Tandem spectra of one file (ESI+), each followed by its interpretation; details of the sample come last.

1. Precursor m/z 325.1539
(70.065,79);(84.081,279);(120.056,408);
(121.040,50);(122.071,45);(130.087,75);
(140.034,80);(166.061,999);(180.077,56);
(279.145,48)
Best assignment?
Ranked ion formulas (unconfirmed): C19H21N2O3+ 0.83. The first would be C19H20N2O3 as [M+H]+. If C19H21N2O3+: fragments: 140.034 C6H6NO3+, 130.087 C6H12NO2+, 121.040 C6H5N2O+, 84.081 C5H10N+, 70.065 C4H8N+. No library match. It comes off at 184 s.

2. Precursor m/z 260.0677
(70.065,159);(84.081,178);(86.096,170);
(120.045,151) = C7H6NO+;(141.066,253);(157.064,227);
(214.061,503) = C11H8N3O2+;(224.091,153);(232.072,745) = C11H10N3O3+;
(260.067,999) = C12H10N3O4+ precursor
Identity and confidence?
Likely formula C12H9N3O4 ([M+H]+, ion C12H10N3O4+). It comes off at 182 s.
Ranked candidates for C12H9N3O4 [M+H]+: 6-(1,3-benzodioxol-5-ylamino)pyrazine-2-carboxylic acid, O=C(O)c1cncc(Nc2ccc3c(c2)OCO3)n1, p=18%; other, p=82%

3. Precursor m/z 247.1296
(70.029,159) = C3H4NO+;(70.065,131) = C4H8N+;(72.081,61) = C4H10N+;
(74.024,215) = C2H4NO2+;(86.096,748) = C5H12N+;(98.984,999);
(132.102,215) = C6H14NO2+;(173.021,227);(201.103,62);
(201.123,379) = C9H17N2O3+
Identity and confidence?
Likely formula C10H18N2O5 ([M+H]+, ion C10H19N2O5+). This scan alone may not settle the call. It comes off at 179 s.
Ranked candidates for C10H18N2O5 [M+H]+: beta-Aspartylleucine, CC(C)CC(NC(=O)CC(N)C(=O)O)C(=O)O, p=38%; Asp-Ile, CCC(C)C(NC(=O)C(N)CC(=O)O)C(=O)O, p=3%; other, p=59%

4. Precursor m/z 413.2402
(70.065,354) = C4H8N+;(82.065,96) = C5H8N+;(84.081,518) = C5H10N+;
(86.097,155) = C5H12N+;(110.097,222) = C7H12N+;(112.112,119) = C7H14N+;
(130.086,82) = C6H12NO2+;(148.112,279) = C10H14N+;(308.197,90) = C16H26N3O3+;
(413.239,999) = C19H33N4O6+ precursor
Identity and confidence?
Tentative composition C19H33N4O6+. It comes off at 184 s.

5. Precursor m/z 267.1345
(55.055,30);(72.081,779) = C4H10N+;(74.060,52) = C3H8NO+;
(96.044,38);(114.091,26);(120.081,40);
(137.060,999) = C8H9O2+;(179.070,165) = C10H11O3+;(250.144,522);
(267.135,99) = C13H19N2O4+ precursor
Best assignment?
Tentative composition C13H19N2O4+. It comes off at 176 s.

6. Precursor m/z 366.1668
(68.050,237) = C4H6N+;(70.065,180) = C4H8N+;(84.044,480) = C4H6NO+;
(84.081,418) = C5H10N+;(110.071,215) = C5H8N3+;(114.055,883) = C5H8NO2+;
(142.050,999) = C6H8NO3+;(170.045,177) = C7H8NO4+;(320.161,162) = C16H22N3O4+;
(366.165,582) = C17H24N3O6+ precursor
What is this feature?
Tentative composition C17H24N3O6+. This ion alone may not settle the call. It comes off at 185 s.

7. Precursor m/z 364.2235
(70.065,130) = C4H8N+;(84.081,390) = C5H10N+;(105.070,228) = C8H9+;
(110.071,605) = C5H8N3+;(119.086,178) = C9H11+;(147.117,193) = C11H15+;
(156.077,513) = C6H10N3O2+;(167.107,108) = C10H15O2+;(347.098,109);
(364.223,999) = C19H30N3O4+ precursor
Annotation?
Tentative composition C19H30N3O4+. It comes off at 179 s.

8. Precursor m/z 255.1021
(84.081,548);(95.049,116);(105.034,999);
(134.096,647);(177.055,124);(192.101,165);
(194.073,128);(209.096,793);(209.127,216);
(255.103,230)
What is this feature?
Precursor loses CH2O2 to 209.096, C6H6 to 177.055. Low-mass fragments fit 134.096 C9H12N+, 84.081 C5H10N+. No formula scored well. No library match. It comes off at 179 s.

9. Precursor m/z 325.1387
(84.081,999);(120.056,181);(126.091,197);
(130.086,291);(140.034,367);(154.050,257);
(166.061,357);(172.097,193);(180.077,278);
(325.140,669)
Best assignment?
Low-mass fragments fit 140.034 C6H6NO3+, 84.081 C5H10N+. Ranked ion formulas (unconfirmed): C15H21N2O6+ 0.12. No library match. It comes off at 178 s.

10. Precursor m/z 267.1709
(55.055,28);(72.081,806) = C4H10N+;(74.060,53) = C3H8NO+;
(89.107,29);(96.044,36);(120.081,33);
(137.060,999) = C8H9O2+;(179.070,141) = C10H11O3+;(250.144,575) = C14H20NO3+;
(267.170,738) = C14H23N2O3+ precursor
Which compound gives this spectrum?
[M+H]+ of C14H22N2O3, probably COc1cc(CCC(=O)NCCCCN)ccc1O. Class: Phenols. It comes off at 177 s.
Ranked candidates for C14H22N2O3 [M+H]+: COc1cc(CCC(=O)NCCCCN)ccc1O, p=77%; other, p=23%

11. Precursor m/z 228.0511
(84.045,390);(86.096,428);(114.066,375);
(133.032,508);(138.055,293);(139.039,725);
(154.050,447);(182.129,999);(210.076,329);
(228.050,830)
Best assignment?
Tentative composition C9H10NO6+. This scan alone may not settle the call. It comes off at 180 s.

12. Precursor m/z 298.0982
(61.011,67) = C2H5S+;(70.065,83) = C4H8N+;(72.081,35);
(84.081,214) = C5H10N+;(86.096,34);(95.060,52) = C5H7N2+;
(125.071,57) = C6H9N2O+;(136.062,999) = C5H6N5+ protonated adenine;(209.128,81);
(298.096,60) = C11H16N5O3S+ precursor
Identity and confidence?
[M+H]+ of C11H15N5O3S, probably 5'-methylthioadenosine, CSCC1OC(n2cnc3c(N)ncnc32)C(O)C1O. Class: 5'-deoxyribonucleosides. It comes off at 186 s.
Ranked candidates for C11H15N5O3S [M+H]+: 5'-methylthioadenosine, CSCC1OC(n2cnc3c(N)ncnc32)C(O)C1O, p=83%; other, p=17%

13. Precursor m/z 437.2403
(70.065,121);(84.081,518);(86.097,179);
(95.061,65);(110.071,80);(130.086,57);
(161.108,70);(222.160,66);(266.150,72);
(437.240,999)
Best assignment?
Low-mass fragments fit 95.061 C5H7N2+, 86.097 C5H12N+, 84.081 C5H10N+, 70.065 C4H8N+. Ranked ion formulas (unconfirmed): C21H33N4O6+ 0.18. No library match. It comes off at 185 s.

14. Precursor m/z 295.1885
(70.065,25);(84.081,84);(86.096,76);
(114.066,512);(126.066,95);(139.074,130) = C8H11O2+;
(140.082,34);(182.129,999);(260.103,39);
(278.114,81)
What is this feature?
Tentative composition C17H27O4+. The call may need more than this one scan. It comes off at 187 s.

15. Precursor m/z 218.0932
(107.049,133) = C7H7O+;(112.112,57);(120.081,55) = C8H10N+;
(133.052,81);(146.060,73) = C9H8NO+;(148.076,316) = C9H10NO+;
(158.118,52);(172.133,86);(203.069,102);
(218.093,999) = C11H12N3O2+ precursor
Which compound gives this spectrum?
Tentatively CN1C(=N)NC(=O)C1=Cc1ccc(O)cc1 (C11H11N3O2, [M+H]+). Class: Carboxylic acids and derivatives. It comes off at 173 s.
Ranked candidates for C11H11N3O2 [M+H]+: CN1C(=N)NC(=O)C1=Cc1ccc(O)cc1, p=63%; other, p=37%

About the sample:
Organism: Mus musculus
Instrument: Q Exactive
Material: feces
Strain: C57BL/6J
Method: Q Exactive
Dataset: Hyperglycemic Gut Antibiotic Resilience
Tags: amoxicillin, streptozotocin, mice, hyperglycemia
